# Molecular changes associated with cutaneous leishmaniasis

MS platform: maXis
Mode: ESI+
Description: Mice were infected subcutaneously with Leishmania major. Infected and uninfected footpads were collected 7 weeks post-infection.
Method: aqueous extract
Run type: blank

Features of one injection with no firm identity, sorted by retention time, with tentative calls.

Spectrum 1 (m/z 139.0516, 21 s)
Big peaks (>50%): m/z 79.0212, 93.0445 [C5H5N2+ (loss of CH2O2)], 121.0401 [C6H5N2O+ (loss of H2O)]
Small peaks (<15%): m/z 81.9979, 86.0039, 95.0123 [C5H3O2+ (loss of CH4N2)], 110.0834, 116.9923, 122.0415, 139.0544
Likely Urocanic acid, O=C(O)C=Cc1cnc[nH]1 (C6H6N2O2, [M+H]+). Class: Azoles. A better scan would help confirm this. (p = 0.73).
Ranked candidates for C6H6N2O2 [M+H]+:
Urocanic acid, O=C(O)C=Cc1cnc[nH]1 (0.73)
something else (0.27)

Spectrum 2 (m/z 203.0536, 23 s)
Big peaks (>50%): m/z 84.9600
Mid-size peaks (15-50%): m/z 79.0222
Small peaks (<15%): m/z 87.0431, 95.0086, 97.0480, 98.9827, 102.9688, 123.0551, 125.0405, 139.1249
Low-mass fragments fit 87.0431 C4H7O2+. Formula: undetermined. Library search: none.

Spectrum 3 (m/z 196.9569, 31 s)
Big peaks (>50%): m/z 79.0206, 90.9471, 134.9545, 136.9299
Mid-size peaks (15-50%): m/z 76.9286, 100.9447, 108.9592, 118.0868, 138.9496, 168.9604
Formula: undetermined. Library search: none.
